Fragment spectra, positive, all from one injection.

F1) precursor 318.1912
95.0853 5 C7H11+
97.0646 46 C6H9O+
99.0439 100 C5H7O2+
101.0595 17 C5H9O2+
113.0595 18 C6H9O2+
115.0753 35 C6H11O2+
123.0800 6 C8H11O+
141.0910 7 C8H13O2+
145.0493 6 C6H9O4+
157.0859 40 C8H13O3+
Call: Likely formula C15H24O6 ([M+NH4]+, ion C15H28NO6+). RT = 3.7 min.
Structure candidates for C15H24O6 [M+NH4]+, most likely first: CC=COC1C(C2COC(C)(C)O2)OC2OC(C)(C)OC21 11%; something else 89%

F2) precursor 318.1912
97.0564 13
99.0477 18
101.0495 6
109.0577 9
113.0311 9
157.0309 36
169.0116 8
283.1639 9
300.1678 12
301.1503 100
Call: The ion is C15H28NO6+. This scan alone may not settle the call. RT = 3.7 min

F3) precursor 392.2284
97.0646 69 C6H9O+
99.0439 100 C5H7O2+
101.0593 34 C5H9O2+
111.0802 36 C7H11O+
113.0597 65 C6H9O2+
115.0753 59 C6H11O2+
123.0804 45 C8H11O+
131.0708 20 C6H11O3+
141.0901 24 C8H13O2+
157.0873 24
Call: Best ion formula, uncertain: C18H34NO8+. RT = 3.7 min

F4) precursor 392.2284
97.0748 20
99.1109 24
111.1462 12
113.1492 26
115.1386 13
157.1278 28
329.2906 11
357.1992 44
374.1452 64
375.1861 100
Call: Best ion formula, uncertain: C18H34NO8+. This scan alone may not settle the call. RT = 3.8 min

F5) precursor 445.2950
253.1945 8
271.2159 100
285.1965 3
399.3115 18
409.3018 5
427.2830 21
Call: The ion is C27H41O5+. This scan alone may not settle the call. Much of the strong signal is not assigned to this ion. RT = 3.8 min

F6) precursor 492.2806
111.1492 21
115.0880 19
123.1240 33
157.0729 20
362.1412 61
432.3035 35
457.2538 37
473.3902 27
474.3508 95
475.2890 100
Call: The ion is C23H42NO10+. This scan alone may not settle the call. RT = 3.8 min

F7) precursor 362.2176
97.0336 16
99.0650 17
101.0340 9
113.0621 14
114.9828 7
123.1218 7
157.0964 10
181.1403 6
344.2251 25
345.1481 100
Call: The ion is C17H32NO7+. This scan alone may not settle the call. Much of the strong signal is not assigned to this ion. RT = 3.9 min

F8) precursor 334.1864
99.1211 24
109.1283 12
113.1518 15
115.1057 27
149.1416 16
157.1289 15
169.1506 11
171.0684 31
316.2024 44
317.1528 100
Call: Best ion formula, uncertain: C15H28NO7+. This scan alone may not settle the call. Much of the strong signal is not assigned to this ion. RT = 3.9 min

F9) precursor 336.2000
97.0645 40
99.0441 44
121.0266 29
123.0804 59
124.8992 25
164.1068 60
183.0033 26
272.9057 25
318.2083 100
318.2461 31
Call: Low-mass fragments fit 164.1068 C10H14NO+, 123.0804 C8H11O+, 99.0441 C5H7O2+, 97.0645 C6H9O+. RT = 3.9 min

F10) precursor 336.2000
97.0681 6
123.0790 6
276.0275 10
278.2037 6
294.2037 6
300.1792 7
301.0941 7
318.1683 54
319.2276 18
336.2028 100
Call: Losses from the precursor: 2 H2O to 300.1792. RT = 3.9 min

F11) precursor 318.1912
95.0852 7 C7H11+
97.0646 51 C6H9O+
99.0439 100 C5H7O2+
101.0594 15 C5H9O2+
113.0597 16 C6H9O2+
115.0753 45 C6H11O2+
123.0807 11 C8H11O+
141.0912 10 C8H13O2+
157.0861 42 C8H13O3+
318.1903 9 C15H28NO6+ (precursor)
Call: Likely formula C15H24O6 ([M+NH4]+, ion C15H28NO6+). RT = 3.9 min.
Structure candidates for C15H24O6 [M+NH4]+, most likely first: CC=COC1C(C2COC(C)(C)O2)OC2OC(C)(C)OC21 11%; something else 89%

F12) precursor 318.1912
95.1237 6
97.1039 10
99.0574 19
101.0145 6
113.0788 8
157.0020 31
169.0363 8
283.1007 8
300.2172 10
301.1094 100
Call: The ion is C15H28NO6+. This scan alone may not settle the call. Much of the strong signal is not assigned to this ion. RT = 3.9 min

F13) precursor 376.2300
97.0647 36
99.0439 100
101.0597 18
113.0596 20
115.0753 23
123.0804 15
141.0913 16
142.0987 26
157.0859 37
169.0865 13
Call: Candidate ion formulas, none certain: C16H35NNaO7+ 0.74. If right, neutral C16H35NO7, [M+Na]+. Assuming C16H35NNaO7+: assigned ions: 169.0865 C9H13O3+, 157.0859 C8H13O3+, 141.0913 C8H13O2+, 123.0804 C8H11O+, 115.0753 C6H11O2+, 113.0596 C6H9O2+, 101.0597 C5H9O2+, 99.0439 C5H7O2+, 97.0647 C6H9O+. RT = 3.9 min

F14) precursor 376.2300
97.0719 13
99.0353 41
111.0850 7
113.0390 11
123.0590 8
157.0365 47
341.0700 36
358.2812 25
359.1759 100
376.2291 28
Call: Low-mass fragments fit 113.0390 C9H5+. RT = 3.9 min

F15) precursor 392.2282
97.0646 91 C6H9O+
99.0438 100 C5H7O2+
101.0596 32 C5H9O2+
111.0806 32 C7H11O+
113.0597 55 C6H9O2+
115.0755 56 C6H11O2+
123.0803 41 C8H11O+
131.0707 22 C6H11O3+
357.2864 21
374.2402 25
Call: Best ion formula, uncertain: C18H34NO8+. RT = 4.0 min

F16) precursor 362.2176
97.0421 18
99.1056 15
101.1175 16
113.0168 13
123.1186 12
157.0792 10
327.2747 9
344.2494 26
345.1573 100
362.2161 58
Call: The ion is C17H32NO7+. This scan alone may not settle the call. Much of the strong signal is not assigned to this ion. RT = 4.0 min

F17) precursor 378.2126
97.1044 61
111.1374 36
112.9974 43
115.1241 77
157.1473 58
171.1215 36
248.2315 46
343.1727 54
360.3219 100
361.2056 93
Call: Best ion formula, uncertain: C17H32NO8+. This scan alone may not settle the call. RT = 4.1 min

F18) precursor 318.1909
95.0855 5 C7H11+
97.0646 43 C6H9O+
99.0439 100 C5H7O2+
101.0596 14 C5H9O2+
113.0595 14 C6H9O2+
115.0753 36 C6H11O2+
123.0805 12 C8H11O+
141.0912 7 C8H13O2+
157.0859 36 C8H13O3+
318.1914 8 C15H28NO6+ (precursor)
Call: Likely formula C15H24O6 ([M+NH4]+, ion C15H28NO6+). RT = 4.1 min.
Structure candidates for C15H24O6 [M+NH4]+, most likely first: CC=COC1C(C2COC(C)(C)O2)OC2OC(C)(C)OC21 11%; something else 89%

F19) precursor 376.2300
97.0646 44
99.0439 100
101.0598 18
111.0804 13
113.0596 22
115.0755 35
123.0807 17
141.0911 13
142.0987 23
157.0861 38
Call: Candidate ion formulas, none certain: C16H35NNaO7+ 0.74. If right, neutral C16H35NO7, [M+Na]+. Assuming C16H35NNaO7+: main product ions: 157.0861 C8H13O3+, 141.0911 C8H13O2+, 123.0807 C8H11O+, 115.0755 C6H11O2+, 113.0596 C6H9O2+, 111.0804 C7H11O+, 101.0598 C5H9O2+, 99.0439 C5H7O2+, 97.0646 C6H9O+. RT = 4.1 min

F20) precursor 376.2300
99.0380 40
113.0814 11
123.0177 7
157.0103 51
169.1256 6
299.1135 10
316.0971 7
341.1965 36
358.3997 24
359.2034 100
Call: Losses from the precursor: NH3 to 359.2034. RT = 4.1 min

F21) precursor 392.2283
97.0646 74 C6H9O+
99.0439 100 C5H7O2+
101.0596 34 C5H9O2+
111.0440 23 C6H7O2+
111.0801 23 C7H11O+
113.0595 75 C6H9O2+
115.0751 44 C6H11O2+
123.0802 42 C8H11O+
131.0718 23
141.0919 22 C8H13O2+
Call: Best ion formula, uncertain: C18H34NO8+. RT = 4.1 min

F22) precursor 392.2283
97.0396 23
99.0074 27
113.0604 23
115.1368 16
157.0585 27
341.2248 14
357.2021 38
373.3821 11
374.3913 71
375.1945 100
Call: Low-mass fragments fit 113.0604 C6H9O2+, 99.0074 C4H3O3+, 97.0396 C4H5N2O+. RT = 4.1 min

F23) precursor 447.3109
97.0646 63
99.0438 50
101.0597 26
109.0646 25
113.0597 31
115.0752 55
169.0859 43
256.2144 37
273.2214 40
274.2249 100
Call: Low-mass fragments fit 115.0752 C6H11O2+, 113.0597 C6H9O2+, 109.0646 C7H9O+, 101.0597 C5H9O2+, 99.0438 C5H7O2+, 97.0646 C6H9O+. RT = 4.2 min

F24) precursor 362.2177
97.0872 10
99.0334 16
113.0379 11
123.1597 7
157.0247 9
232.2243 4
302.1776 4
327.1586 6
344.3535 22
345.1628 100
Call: The ion is C17H32NO7+. This scan alone may not settle the call. Much of the strong signal is not assigned to this ion. RT = 4.2 min

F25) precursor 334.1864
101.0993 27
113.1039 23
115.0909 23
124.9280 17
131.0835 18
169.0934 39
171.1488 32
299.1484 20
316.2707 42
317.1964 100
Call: Best ion formula, uncertain: C15H28NO7+. This scan alone may not settle the call. Much of the strong signal is not assigned to this ion. RT = 4.2 min

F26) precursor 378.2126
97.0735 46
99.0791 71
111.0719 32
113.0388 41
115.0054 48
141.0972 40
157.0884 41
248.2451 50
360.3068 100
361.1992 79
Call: Best ion formula, uncertain: C17H32NO8+. This scan alone may not settle the call. RT = 4.2 min

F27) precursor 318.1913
95.0854 8 C7H11+
97.0647 47 C6H9O+
99.0439 100 C5H7O2+
101.0596 14 C5H9O2+
113.0598 10 C6H9O2+
115.0753 34 C6H11O2+
123.0806 8 C8H11O+
141.0911 7 C8H13O2+
157.0861 37 C8H13O3+
169.0866 6 C9H13O3+
Call: Likely formula C15H24O6 ([M+NH4]+, ion C15H28NO6+). RT = 4.2 min.
Structure candidates for C15H24O6 [M+NH4]+, most likely first: CC=COC1C(C2COC(C)(C)O2)OC2OC(C)(C)OC21 11%; something else 89%

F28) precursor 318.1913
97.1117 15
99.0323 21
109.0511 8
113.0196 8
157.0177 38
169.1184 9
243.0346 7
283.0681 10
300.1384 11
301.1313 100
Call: The ion is C15H28NO6+. This scan alone may not settle the call. Much of the strong signal is not assigned to this ion. RT = 4.3 min

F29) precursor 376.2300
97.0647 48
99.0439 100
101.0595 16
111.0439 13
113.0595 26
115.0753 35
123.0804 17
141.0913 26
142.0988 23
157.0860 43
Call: Candidate ion formulas, none certain: C16H35NNaO7+ 0.67. If right, neutral C16H35NO7, [M+Na]+. Assuming C16H35NNaO7+: peaks explained: 157.0860 C8H13O3+, 141.0913 C8H13O2+, 123.0804 C8H11O+, 115.0753 C6H11O2+, 113.0595 C6H9O2+, 111.0439 C6H7O2+, 101.0595 C5H9O2+, 99.0439 C5H7O2+, 97.0647 C6H9O+. RT = 4.3 min

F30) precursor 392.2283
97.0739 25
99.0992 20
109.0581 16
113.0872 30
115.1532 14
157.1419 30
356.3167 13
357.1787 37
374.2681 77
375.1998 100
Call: Best ion formula, uncertain: C18H34NO8+. This scan alone may not settle the call. RT = 4.3 min

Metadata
Species: Homo sapiens
Instrument: LTQ Velos ETD
Method: LC-MS/MS lipidomics positive mode
Material: blood plasma
Clinical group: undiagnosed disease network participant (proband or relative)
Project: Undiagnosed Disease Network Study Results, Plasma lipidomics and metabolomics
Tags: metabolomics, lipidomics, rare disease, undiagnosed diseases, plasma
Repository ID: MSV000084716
